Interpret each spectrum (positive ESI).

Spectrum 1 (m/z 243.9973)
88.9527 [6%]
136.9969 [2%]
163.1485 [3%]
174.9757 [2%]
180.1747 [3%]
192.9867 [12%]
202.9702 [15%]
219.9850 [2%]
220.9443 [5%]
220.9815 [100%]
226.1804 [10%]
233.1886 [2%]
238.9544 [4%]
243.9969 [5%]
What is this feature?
Likely inorganic or metal-containing ion. RT 35 s.

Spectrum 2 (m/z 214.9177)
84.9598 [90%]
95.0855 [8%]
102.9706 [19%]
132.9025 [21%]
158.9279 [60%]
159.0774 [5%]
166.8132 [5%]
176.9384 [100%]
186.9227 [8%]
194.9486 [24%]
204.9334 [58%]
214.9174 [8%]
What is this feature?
Likely inorganic or metal-containing ion. RT 36 s.

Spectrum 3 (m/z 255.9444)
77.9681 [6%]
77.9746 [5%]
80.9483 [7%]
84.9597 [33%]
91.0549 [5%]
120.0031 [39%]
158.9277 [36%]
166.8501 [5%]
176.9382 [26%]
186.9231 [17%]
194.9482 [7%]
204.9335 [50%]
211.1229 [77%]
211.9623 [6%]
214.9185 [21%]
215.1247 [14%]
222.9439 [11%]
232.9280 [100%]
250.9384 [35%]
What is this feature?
Likely inorganic or metal-containing ion. RT 36 s.

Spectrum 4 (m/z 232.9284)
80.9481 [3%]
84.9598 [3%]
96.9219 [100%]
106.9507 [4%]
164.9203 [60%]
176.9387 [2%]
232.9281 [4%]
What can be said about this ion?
Likely inorganic or metal-containing ion. RT 37 s.

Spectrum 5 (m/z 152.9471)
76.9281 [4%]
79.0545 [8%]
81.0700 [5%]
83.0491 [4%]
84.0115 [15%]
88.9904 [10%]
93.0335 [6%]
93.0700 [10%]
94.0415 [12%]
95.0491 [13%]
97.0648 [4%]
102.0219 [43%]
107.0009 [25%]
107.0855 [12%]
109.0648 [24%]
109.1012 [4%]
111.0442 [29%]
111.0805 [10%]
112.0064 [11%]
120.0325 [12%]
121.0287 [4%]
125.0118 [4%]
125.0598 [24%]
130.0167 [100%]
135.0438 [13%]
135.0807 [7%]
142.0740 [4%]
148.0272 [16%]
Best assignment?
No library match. No confident formula. RT 37 s.

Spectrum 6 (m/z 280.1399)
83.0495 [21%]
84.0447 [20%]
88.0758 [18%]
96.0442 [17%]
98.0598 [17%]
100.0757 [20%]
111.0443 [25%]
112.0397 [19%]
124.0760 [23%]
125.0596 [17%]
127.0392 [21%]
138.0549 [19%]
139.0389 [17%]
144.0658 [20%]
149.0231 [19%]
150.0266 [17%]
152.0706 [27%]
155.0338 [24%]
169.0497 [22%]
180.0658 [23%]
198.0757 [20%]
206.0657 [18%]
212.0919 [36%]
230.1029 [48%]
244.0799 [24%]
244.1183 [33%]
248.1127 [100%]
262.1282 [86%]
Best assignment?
Ion C11H22NO7+, likely [M+H]+ of C11H21NO7; structure open. RT 42 s.

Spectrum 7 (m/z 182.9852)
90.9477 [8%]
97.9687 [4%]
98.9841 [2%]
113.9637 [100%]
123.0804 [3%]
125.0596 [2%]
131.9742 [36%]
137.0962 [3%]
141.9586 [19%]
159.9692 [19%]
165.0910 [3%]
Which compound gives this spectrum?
Likely inorganic or metal-containing ion. RT 49 s.

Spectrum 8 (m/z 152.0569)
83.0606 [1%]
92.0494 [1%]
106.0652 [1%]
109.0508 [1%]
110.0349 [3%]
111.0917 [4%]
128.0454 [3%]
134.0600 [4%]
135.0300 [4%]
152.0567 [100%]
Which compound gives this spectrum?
Main product ions: 135.0300 C5H3N4O+, 110.0349 C4H4N3O+, 109.0508 C4H5N4+. The ion is C5H6N5O+. RT 51 s.

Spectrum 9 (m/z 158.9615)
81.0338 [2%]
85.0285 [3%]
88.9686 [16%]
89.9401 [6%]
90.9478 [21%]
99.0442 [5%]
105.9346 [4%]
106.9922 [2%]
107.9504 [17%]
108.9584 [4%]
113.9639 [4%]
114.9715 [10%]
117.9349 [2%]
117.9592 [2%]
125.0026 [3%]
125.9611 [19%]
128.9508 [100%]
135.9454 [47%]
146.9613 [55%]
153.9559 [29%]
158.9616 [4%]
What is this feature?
Likely inorganic or metal-containing ion. RT 70 s.

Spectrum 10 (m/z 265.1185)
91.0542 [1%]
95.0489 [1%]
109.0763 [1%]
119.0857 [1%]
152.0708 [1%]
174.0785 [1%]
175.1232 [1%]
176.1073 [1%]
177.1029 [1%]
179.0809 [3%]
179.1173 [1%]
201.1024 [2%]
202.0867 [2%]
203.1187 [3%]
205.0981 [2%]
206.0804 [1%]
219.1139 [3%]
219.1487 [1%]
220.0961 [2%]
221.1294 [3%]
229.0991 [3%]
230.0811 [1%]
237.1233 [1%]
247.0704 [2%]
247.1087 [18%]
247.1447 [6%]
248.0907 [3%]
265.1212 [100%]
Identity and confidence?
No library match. No confident formula. Neutral losses: NH3 to 248.0907, H2O to 247.1087, CO2 to 221.1294, CH2O2 to 219.1139. By mass alone: 152.0708 C8H10NO2+, 119.0857 C9H11+, 109.0763 C6H9N2+, 95.0489 C6H7O+, 91.0542 C7H7+. RT 118 s.

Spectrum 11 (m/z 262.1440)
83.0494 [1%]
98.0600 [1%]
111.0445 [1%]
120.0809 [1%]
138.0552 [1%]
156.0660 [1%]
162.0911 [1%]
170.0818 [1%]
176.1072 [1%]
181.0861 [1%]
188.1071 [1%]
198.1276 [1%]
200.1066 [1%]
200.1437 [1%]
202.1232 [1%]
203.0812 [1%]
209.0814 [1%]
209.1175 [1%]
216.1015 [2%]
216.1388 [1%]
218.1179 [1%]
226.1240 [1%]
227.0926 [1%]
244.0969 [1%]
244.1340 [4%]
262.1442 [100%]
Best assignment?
Fragments: 244.1340 C15H18NO2+, 216.1388 C14H18NO+, 216.1015 C13H14NO2+, 181.0861 C10H13O3+. Ion C15H20NO3+, likely [M+H]+ of C15H19NO3; structure open. RT 138 s.
Candidates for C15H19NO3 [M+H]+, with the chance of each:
  O=C1C=C2C(CCN3C(=O)CC4CCCCC243)CO1: 0.18
  CC1=C2CC34OC3(C)CC3NC34C(C)CC2OC1=O: 0.05
  not listed: 0.77

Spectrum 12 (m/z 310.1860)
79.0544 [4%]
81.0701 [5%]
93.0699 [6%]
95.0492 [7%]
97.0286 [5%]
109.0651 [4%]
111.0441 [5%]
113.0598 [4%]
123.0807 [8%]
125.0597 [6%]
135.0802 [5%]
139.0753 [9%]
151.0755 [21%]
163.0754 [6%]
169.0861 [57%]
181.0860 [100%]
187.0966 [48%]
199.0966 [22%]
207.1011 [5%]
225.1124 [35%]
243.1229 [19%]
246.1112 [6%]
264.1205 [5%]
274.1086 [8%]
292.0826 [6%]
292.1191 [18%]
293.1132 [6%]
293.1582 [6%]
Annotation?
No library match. Tentative formulas, best first: C13H28NO7+, score 0.79. The first would be C13H24O7 as [M+NH4]+. If C13H28NO7+: fragment formulas: 181.0860 C10H13O3+, 169.0861 C9H13O3+. RT 162 s.

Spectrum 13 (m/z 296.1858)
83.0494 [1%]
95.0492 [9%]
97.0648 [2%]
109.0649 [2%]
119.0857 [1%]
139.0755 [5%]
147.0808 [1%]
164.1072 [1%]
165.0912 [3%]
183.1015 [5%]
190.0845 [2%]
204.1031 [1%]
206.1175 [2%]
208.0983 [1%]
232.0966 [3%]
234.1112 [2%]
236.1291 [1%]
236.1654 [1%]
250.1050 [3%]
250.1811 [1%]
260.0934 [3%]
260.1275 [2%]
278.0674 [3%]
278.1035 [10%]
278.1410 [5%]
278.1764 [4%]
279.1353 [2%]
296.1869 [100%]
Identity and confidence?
Best ion formula, uncertain: C16H26NO4+. RT 179 s.

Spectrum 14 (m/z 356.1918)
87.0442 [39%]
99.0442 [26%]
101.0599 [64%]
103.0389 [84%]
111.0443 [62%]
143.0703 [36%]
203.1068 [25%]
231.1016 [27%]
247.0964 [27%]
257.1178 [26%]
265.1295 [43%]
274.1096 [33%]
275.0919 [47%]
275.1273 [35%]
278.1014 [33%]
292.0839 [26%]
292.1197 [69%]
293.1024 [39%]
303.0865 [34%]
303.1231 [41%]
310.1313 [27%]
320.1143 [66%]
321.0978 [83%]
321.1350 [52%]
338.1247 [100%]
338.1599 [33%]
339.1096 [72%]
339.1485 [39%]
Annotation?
Best ion formula, uncertain: C14H30NO9+. A better scan would help confirm this. Some main peaks are unassigned, so the spectrum may be mixed. RT 187 s.

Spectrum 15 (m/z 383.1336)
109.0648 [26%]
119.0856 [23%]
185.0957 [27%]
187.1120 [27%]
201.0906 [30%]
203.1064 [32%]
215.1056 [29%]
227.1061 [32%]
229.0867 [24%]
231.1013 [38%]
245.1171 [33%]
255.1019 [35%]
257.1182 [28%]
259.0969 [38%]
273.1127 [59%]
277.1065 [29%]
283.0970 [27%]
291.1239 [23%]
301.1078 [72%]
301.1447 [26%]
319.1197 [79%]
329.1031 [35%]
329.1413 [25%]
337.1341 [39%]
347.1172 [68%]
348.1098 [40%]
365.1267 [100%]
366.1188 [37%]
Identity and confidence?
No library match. No confident formula. By mass alone: 119.0856 C9H11+, 109.0648 C7H9O+. RT 193 s.

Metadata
Source given for the study: environmental samples
Acquired on: Q Exactive
Preparation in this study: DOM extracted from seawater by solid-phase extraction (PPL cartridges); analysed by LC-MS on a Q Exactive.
Run details: material: coral reef seawater dissolved organic matter; setting: coral reef; extract: solid-phase extraction (PPL); method: Q Exactive LC-MS
Data set: DOM - Curacao Coral Reef
MassIVE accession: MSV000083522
